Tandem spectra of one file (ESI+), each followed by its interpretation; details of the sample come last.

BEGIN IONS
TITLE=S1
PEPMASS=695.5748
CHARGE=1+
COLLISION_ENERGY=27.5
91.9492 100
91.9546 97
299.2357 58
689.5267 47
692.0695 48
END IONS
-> Reads as inorganic or metal-containing ion. Confidence 0.65. Retention 1667 s.

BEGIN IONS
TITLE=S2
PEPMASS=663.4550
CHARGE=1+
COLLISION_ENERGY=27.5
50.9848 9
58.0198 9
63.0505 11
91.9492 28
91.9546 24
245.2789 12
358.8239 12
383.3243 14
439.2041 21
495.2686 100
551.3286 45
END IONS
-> Likely Tris(2,4-di-tert-butylphenyl)phosphate, CC(C)(C)c1ccc(OP(=O)(Oc2ccc(C(C)(C)C)cc2C(C)(C)C)Oc2ccc(C(C)(C)C)cc2C(C)(C)C)c(C(C)(C)C)c1 (C42H63O4P, [M+H]+). This scan alone may not settle the call. Confidence 0.74. Retention 1670 s.
Possible structures for C42H63O4P [M+H]+ (probability): Tris(2,4-di-tert-butylphenyl)phosphate, CC(C)(C)c1ccc(OP(=O)(Oc2ccc(C(C)(C)C)cc2C(C)(C)C)Oc2ccc(C(C)(C)C)cc2C(C)(C)C)c(C(C)(C)C)c1 74%; tris(3,5-ditert-butylphenyl) phosphate, CC(C)(C)c1cc(OP(=O)(Oc2cc(C(C)(C)C)cc(C(C)(C)C)c2)Oc2cc(C(C)(C)C)cc(C(C)(C)C)c2)cc(C(C)(C)C)c1 4%; none of these 22%

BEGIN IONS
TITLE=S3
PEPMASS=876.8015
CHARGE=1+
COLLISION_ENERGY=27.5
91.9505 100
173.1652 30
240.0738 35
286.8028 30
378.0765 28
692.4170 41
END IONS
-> Tentative composition C55H106NO6+. Some main peaks are unassigned, so the spectrum may be mixed. Retention 1678 s.

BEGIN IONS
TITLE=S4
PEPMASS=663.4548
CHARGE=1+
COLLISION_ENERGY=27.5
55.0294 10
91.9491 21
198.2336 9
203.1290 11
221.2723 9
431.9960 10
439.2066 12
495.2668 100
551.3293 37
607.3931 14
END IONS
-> Losses from the precursor: C4H8 to 607.3931. Peaks explained: 607.3931 C38H56O4P+, 551.3293 C34H48O4P+, 495.2668 C30H40O4P+, 439.2066 C26H32O4P+. Likely Tris(2,4-di-tert-butylphenyl)phosphate, CC(C)(C)c1ccc(OP(=O)(Oc2ccc(C(C)(C)C)cc2C(C)(C)C)Oc2ccc(C(C)(C)C)cc2C(C)(C)C)c(C(C)(C)C)c1 or a close isomer (C42H63O4P, [M+H]+). Class: Organic phosphoric acids and derivatives. Confidence 0.72. Retention 1724 s.
Possible structures for C42H63O4P [M+H]+ (probability): Tris(2,4-di-tert-butylphenyl)phosphate, CC(C)(C)c1ccc(OP(=O)(Oc2ccc(C(C)(C)C)cc2C(C)(C)C)Oc2ccc(C(C)(C)C)cc2C(C)(C)C)c(C(C)(C)C)c1 38%; tris(3,5-ditert-butylphenyl) phosphate, CC(C)(C)c1cc(OP(=O)(Oc2cc(C(C)(C)C)cc(C(C)(C)C)c2)Oc2cc(C(C)(C)C)cc(C(C)(C)C)c2)cc(C(C)(C)C)c1 4%; none of these 58%

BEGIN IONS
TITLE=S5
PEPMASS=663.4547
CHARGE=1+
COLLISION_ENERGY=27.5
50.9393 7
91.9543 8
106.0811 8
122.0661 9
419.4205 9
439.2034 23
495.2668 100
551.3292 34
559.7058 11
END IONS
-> Peaks explained: 551.3292 C34H48O4P+, 495.2668 C30H40O4P+, 439.2034 C26H32O4P+. Likely Tris(2,4-di-tert-butylphenyl)phosphate, CC(C)(C)c1ccc(OP(=O)(Oc2ccc(C(C)(C)C)cc2C(C)(C)C)Oc2ccc(C(C)(C)C)cc2C(C)(C)C)c(C(C)(C)C)c1 or a close isomer (C42H63O4P, [M+H]+). Confidence 0.85. Retention 1759 s.
Possible structures for C42H63O4P [M+H]+ (probability): Tris(2,4-di-tert-butylphenyl)phosphate, CC(C)(C)c1ccc(OP(=O)(Oc2ccc(C(C)(C)C)cc2C(C)(C)C)Oc2ccc(C(C)(C)C)cc2C(C)(C)C)c(C(C)(C)C)c1 37%; tris(3,5-ditert-butylphenyl) phosphate, CC(C)(C)c1cc(OP(=O)(Oc2cc(C(C)(C)C)cc(C(C)(C)C)c2)Oc2cc(C(C)(C)C)cc(C(C)(C)C)c2)cc(C(C)(C)C)c1 4%; none of these 59%

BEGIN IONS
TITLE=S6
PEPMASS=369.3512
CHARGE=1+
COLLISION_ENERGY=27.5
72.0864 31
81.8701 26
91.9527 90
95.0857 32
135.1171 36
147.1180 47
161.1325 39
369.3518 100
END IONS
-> Tentative composition C27H45+. The call may need more than this one scan. Confidence 0.80. Retention 1781 s.
Possible structures (probability): CCCCCCC(C)C1CCC2C3CC=C4CC(O)CCC4(C)C3CCC12C as [M+H-H2O]+ 3%; Cholesterol, CC(C)CCCC(C)C1CCC2C3CC=C4CC(O)CCC4(C)C3CCC12C as [M+H-H2O]+ 3%; 5-beta-cholestan-3-beta,6-beta-diol, CC(C)CCCC(C)C1CCC2C3CC(O)C4CC(O)CCC4(C)C3CCC12C as [M+H-2H2O]+ 3%; 5alpha-Hydroxycholesterol, CC(C)CCCC(C)C1CCC2C3CCC4(O)CC(O)CCC4(C)C3CCC12C as [M+H-2H2O]+ 3%; none of these 88%

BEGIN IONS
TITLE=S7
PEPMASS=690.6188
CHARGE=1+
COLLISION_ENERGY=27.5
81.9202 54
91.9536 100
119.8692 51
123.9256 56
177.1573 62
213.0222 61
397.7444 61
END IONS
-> Tentative composition C47H80NO2+. Some main peaks are unassigned, so the spectrum may be mixed. The spectrum may be mixed. Retention 1782 s.

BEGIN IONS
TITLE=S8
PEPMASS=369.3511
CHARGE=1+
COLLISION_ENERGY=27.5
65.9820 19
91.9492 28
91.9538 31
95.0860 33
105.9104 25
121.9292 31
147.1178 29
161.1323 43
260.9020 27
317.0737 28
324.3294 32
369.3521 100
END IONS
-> Tentative composition C27H45+. The call may need more than this one scan. Some main peaks are unassigned, so the spectrum may be mixed. Retention 1852 s.

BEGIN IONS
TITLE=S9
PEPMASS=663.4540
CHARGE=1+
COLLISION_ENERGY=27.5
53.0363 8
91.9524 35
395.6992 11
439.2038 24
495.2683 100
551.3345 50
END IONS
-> Tentative composition C42H64O4P+. The call may need more than this one scan. Confidence 0.82. Retention 1881 s.
Possible structures for C42H63O4P [M+H]+ (probability): Tris(2,4-di-tert-butylphenyl)phosphate, CC(C)(C)c1ccc(OP(=O)(Oc2ccc(C(C)(C)C)cc2C(C)(C)C)Oc2ccc(C(C)(C)C)cc2C(C)(C)C)c(C(C)(C)C)c1 49%; tris(3,5-ditert-butylphenyl) phosphate, CC(C)(C)c1cc(OP(=O)(Oc2cc(C(C)(C)C)cc(C(C)(C)C)c2)Oc2cc(C(C)(C)C)cc(C(C)(C)C)c2)cc(C(C)(C)C)c1 5%; none of these 46%

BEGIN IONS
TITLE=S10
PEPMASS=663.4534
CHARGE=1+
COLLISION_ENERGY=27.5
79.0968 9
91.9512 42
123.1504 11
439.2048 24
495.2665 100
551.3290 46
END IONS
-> Likely Tris(2,4-di-tert-butylphenyl)phosphate, CC(C)(C)c1ccc(OP(=O)(Oc2ccc(C(C)(C)C)cc2C(C)(C)C)Oc2ccc(C(C)(C)C)cc2C(C)(C)C)c(C(C)(C)C)c1 or a close isomer (C42H63O4P, [M+H]+). Confidence 0.87. Retention 1936 s.
Possible structures for C42H63O4P [M+H]+ (probability): Tris(2,4-di-tert-butylphenyl)phosphate, CC(C)(C)c1ccc(OP(=O)(Oc2ccc(C(C)(C)C)cc2C(C)(C)C)Oc2ccc(C(C)(C)C)cc2C(C)(C)C)c(C(C)(C)C)c1 38%; tris(3,5-ditert-butylphenyl) phosphate, CC(C)(C)c1cc(OP(=O)(Oc2cc(C(C)(C)C)cc(C(C)(C)C)c2)Oc2cc(C(C)(C)C)cc(C(C)(C)C)c2)cc(C(C)(C)C)c1 4%; none of these 58%

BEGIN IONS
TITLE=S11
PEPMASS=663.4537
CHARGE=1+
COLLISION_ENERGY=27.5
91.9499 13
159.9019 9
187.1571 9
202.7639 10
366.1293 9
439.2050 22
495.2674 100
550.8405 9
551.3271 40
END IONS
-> Likely Tris(2,4-di-tert-butylphenyl)phosphate, CC(C)(C)c1ccc(OP(=O)(Oc2ccc(C(C)(C)C)cc2C(C)(C)C)Oc2ccc(C(C)(C)C)cc2C(C)(C)C)c(C(C)(C)C)c1 or a close isomer (C42H63O4P, [M+H]+). Confidence 0.85. Retention 2018 s.
Possible structures for C42H63O4P [M+H]+ (probability): Tris(2,4-di-tert-butylphenyl)phosphate, CC(C)(C)c1ccc(OP(=O)(Oc2ccc(C(C)(C)C)cc2C(C)(C)C)Oc2ccc(C(C)(C)C)cc2C(C)(C)C)c(C(C)(C)C)c1 37%; tris(3,5-ditert-butylphenyl) phosphate, CC(C)(C)c1cc(OP(=O)(Oc2cc(C(C)(C)C)cc(C(C)(C)C)c2)Oc2cc(C(C)(C)C)cc(C(C)(C)C)c2)cc(C(C)(C)C)c1 4%; none of these 59%

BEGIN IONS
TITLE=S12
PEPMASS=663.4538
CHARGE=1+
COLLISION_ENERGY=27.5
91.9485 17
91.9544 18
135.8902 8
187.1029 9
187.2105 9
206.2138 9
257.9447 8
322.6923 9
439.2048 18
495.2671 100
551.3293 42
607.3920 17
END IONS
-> Losses from the precursor: C4H8 to 607.3920. Tentative composition C42H64O4P+. The call may need more than this one scan. Confidence 0.82. Retention 2046 s.
Possible structures for C42H63O4P [M+H]+ (probability): Tris(2,4-di-tert-butylphenyl)phosphate, CC(C)(C)c1ccc(OP(=O)(Oc2ccc(C(C)(C)C)cc2C(C)(C)C)Oc2ccc(C(C)(C)C)cc2C(C)(C)C)c(C(C)(C)C)c1 49%; tris(3,5-ditert-butylphenyl) phosphate, CC(C)(C)c1cc(OP(=O)(Oc2cc(C(C)(C)C)cc(C(C)(C)C)c2)Oc2cc(C(C)(C)C)cc(C(C)(C)C)c2)cc(C(C)(C)C)c1 5%; none of these 46%

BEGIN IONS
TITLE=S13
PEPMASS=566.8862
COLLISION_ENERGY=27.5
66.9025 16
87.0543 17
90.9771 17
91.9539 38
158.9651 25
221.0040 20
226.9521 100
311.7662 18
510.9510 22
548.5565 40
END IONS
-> Reads as inorganic or metal-containing ion. Confidence 0.80. Retention 2205 s.

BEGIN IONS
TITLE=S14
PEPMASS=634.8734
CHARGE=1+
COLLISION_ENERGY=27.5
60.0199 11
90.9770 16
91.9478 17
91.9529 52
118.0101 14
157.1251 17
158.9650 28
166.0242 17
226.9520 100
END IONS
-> Reads as inorganic or metal-containing ion. Confidence 0.80. Retention 2205 s.

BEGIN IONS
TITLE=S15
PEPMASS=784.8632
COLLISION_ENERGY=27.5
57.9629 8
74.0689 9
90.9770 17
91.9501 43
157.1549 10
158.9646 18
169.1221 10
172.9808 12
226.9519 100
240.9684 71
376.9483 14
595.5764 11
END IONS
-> Probably not a sample metabolite as such: salt cluster ion, C12H13O22Na12+. Confidence 0.74. Retention 2206 s.

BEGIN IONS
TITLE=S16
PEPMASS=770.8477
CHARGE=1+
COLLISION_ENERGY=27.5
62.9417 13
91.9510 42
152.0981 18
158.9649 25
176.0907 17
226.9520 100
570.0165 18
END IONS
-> Probably not a sample metabolite as such: salt cluster ion, C11H7O18F6Na10+. Confidence 0.78. Retention 2208 s.

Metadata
Organism or sample type: Mus musculus
Instrument: Thermo Q Exactive Orbitrap
Study design: Mice on different diets (control, high-fat diet, linoleic acid-enriched diet) were treated with dimethyl fumarate or vehicle in an EAE model of multiple sclerosis. Plasma lipidomics tests how diet changes the response to dimethyl fumarate.
Run details: treatment: dimethyl fumarate; material: blood plasma; medium: control diet; chromatography: Reversed phase; Thermo Acclaim C30 (150 x 2.1mm,3um); diet: ctrl
Data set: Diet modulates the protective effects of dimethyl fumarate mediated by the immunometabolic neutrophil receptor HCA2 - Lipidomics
